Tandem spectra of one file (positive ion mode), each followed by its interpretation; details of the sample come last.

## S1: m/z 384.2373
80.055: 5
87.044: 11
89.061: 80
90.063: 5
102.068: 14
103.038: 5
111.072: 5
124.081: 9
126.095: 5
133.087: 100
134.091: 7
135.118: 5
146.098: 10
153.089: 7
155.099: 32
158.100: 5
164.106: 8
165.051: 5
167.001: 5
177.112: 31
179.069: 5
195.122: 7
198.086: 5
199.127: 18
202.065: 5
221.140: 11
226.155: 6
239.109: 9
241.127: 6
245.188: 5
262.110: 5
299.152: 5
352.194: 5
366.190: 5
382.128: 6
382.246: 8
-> Likely formula C20H33NO6 ([M+H]+, ion C20H34NO6+). This scan alone may not settle the call. It comes off at 193 s.
Peaks: 245.188: C17H25O+ | 221.140: C13H19NO2+• | 195.122: C8H19O5+ | 179.069: C10H11O3+ | 177.112: C8H17O4+ | 164.106: C10H14NO+ | 133.087: C6H13O3+ | 103.038: C4H7O3+ | 87.044: C4H7O2+

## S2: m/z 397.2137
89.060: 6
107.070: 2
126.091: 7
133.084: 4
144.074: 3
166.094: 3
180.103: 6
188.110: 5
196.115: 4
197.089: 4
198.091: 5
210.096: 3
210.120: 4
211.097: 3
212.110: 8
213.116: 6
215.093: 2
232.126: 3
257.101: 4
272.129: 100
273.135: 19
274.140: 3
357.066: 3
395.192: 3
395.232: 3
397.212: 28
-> Likely formula C23H28N2O4 ([M+H]+, ion C23H29N2O4+). This scan alone may not settle the call. It comes off at 193 s.
Peaks: 397.212: C23H29N2O4+ precursor | 272.129: C16H18NO3+ | 198.091: C13H12NO+ | 126.091: C7H12NO+

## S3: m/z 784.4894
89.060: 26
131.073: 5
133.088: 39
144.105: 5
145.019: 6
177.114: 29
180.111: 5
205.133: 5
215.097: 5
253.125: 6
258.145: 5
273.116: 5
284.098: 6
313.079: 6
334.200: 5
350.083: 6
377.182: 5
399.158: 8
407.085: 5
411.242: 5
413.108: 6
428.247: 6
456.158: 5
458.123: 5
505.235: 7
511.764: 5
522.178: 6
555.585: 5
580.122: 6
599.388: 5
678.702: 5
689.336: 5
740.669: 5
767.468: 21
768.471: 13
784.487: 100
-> Best ion formula, uncertain: C34H74NO18+. It comes off at 194 s.

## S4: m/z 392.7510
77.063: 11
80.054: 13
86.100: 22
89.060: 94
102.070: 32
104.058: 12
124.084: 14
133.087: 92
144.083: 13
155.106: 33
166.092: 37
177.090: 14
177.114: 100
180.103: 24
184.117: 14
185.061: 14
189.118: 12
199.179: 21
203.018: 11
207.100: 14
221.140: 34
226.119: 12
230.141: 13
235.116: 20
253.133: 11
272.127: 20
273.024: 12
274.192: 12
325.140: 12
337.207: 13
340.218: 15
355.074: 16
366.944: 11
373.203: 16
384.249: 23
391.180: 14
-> Low-mass fragments fit 89.060 C4H9O2+. It comes off at 194 s.

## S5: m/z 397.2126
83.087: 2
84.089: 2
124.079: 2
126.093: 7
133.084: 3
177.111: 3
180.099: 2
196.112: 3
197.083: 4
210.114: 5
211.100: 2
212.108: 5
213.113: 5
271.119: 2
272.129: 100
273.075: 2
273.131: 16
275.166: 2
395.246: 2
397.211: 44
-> Composition C23H29N2O4+; not identified further. This scan alone may not settle the call. It comes off at 195 s.

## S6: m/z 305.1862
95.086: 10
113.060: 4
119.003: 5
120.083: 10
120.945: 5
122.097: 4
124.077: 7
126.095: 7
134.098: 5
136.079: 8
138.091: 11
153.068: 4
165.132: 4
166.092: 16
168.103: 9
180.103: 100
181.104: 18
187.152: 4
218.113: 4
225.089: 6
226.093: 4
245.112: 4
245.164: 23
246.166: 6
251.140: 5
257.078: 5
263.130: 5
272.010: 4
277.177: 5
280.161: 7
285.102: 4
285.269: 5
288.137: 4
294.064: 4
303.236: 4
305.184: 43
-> Composition C17H25N2O3+; not identified further. This scan alone may not settle the call. It comes off at 196 s.

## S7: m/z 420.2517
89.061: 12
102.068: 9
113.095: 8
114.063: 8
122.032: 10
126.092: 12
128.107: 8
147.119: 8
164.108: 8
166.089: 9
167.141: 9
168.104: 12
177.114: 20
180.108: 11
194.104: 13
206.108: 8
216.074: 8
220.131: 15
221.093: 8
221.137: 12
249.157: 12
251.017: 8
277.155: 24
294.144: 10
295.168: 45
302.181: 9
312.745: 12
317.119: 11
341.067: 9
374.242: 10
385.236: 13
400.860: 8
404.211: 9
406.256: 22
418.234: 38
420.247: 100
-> Best ion formula, uncertain: C22H34N3O5+. This scan alone may not settle the call. It comes off at 197 s.
Peaks: 420.247: C22H34N3O5+ precursor | 385.236: C22H31N3O3+• | 374.242: C21H32N3O3+ loss of CH2O2 | 295.168: C20H23O2+ | 294.144: C14H20N3O4+ | 277.155: C15H21N2O3+ | 221.093: C11H13N2O3+ | 220.131: C13H18NO2+ | 216.074: C8H12N2O5+• | 206.108: C16H14+• | 194.104: C10H14N2O2+• | 128.107: C7H14NO+ | 126.092: C7H12NO+ | 113.095: C7H13O+

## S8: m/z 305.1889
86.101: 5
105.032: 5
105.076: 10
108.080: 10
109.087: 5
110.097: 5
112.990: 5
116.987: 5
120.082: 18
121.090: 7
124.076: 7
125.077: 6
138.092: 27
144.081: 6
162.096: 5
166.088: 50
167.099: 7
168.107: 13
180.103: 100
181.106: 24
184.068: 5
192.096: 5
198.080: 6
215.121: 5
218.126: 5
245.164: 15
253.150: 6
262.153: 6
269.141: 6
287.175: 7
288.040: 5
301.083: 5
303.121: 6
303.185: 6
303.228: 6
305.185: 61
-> Unassigned. It comes off at 197 s.

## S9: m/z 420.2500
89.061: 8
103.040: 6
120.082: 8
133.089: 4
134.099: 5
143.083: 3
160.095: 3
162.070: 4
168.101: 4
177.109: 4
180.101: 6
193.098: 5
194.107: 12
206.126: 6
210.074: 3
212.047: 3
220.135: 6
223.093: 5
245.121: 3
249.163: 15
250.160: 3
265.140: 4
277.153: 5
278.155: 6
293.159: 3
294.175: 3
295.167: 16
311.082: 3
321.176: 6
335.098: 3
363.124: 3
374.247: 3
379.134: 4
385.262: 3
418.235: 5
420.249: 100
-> Best ion formula, uncertain: C22H34N3O5+. This scan alone may not settle the call. It comes off at 198 s.

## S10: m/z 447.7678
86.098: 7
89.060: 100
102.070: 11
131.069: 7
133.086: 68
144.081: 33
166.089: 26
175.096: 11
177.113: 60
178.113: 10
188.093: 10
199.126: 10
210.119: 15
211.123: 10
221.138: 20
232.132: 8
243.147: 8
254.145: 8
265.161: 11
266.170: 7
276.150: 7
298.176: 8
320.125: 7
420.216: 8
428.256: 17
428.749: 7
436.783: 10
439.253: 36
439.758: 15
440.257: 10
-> Low-mass fragments fit 144.081 C10H10N+, 133.086 C6H13O3+, 89.060 C4H9O2+. It comes off at 199 s.

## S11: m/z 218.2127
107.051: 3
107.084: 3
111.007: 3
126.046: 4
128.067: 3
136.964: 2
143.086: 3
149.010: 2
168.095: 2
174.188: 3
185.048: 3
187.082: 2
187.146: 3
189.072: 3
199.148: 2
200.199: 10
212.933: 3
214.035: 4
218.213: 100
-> No confident match or formula. It comes off at 200 s.

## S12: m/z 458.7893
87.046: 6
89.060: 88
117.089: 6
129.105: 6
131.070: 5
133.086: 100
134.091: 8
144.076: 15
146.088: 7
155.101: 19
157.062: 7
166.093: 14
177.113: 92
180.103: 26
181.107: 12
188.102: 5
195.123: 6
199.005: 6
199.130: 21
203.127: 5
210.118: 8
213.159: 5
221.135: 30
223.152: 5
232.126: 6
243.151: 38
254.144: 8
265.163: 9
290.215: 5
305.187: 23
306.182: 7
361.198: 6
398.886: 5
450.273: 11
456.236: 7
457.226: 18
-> Low-mass fragments fit 144.076 C5H10N3O2+, 89.060 C4H9O2+. It comes off at 201 s.

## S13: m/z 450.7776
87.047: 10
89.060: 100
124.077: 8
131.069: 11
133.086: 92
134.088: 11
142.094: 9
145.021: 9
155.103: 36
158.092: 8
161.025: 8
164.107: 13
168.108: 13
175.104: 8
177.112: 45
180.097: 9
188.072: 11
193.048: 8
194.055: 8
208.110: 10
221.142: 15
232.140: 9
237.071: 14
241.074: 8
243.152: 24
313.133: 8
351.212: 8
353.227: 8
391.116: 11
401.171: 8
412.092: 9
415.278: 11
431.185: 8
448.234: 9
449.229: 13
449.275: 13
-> Low-mass fragments fit 164.107 C10H14NO+, 133.086 C6H13O3+, 89.060 C4H9O2+. It comes off at 201 s.

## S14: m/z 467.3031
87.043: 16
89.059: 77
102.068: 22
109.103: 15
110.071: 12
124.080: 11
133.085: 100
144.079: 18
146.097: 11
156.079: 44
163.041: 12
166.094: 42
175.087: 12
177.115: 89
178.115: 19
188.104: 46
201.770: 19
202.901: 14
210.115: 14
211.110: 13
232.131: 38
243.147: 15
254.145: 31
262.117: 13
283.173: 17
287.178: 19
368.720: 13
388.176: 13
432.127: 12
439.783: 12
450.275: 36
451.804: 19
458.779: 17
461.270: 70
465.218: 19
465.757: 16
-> Best ion formula, uncertain: C26H43O7+. This scan alone may not settle the call. Some main peaks are unassigned, so the spectrum may be mixed. It comes off at 202 s.

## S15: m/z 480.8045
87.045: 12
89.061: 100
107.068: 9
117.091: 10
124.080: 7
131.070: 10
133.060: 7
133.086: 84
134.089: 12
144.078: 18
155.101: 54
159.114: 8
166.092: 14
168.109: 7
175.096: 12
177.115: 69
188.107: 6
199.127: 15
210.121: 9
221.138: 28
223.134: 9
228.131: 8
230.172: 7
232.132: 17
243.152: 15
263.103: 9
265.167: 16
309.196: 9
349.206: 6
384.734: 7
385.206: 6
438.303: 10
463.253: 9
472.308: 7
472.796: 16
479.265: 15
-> Low-mass fragments fit 133.086 C6H13O3+, 117.091 C6H13O2+. It comes off at 205 s.

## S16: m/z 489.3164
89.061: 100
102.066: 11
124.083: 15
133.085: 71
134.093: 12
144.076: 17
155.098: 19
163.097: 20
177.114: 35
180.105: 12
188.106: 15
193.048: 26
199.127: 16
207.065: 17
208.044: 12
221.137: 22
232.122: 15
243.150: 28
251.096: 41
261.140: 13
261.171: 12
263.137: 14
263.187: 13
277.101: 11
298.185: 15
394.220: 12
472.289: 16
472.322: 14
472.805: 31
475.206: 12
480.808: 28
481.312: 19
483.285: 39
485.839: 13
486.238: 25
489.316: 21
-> Losses from the precursor: NH3 to 472.289. Low-mass fragments fit 144.076 C5H10N3O2+, 102.066 C3H8N3O+. It comes off at 205 s.

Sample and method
Sample origin: Homo sapiens
Mass spectrometer: maXis
Study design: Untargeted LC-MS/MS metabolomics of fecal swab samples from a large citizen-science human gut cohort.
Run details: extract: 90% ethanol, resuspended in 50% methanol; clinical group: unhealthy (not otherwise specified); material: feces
Study: AmericanGut3K dataset
Keywords: Fecal
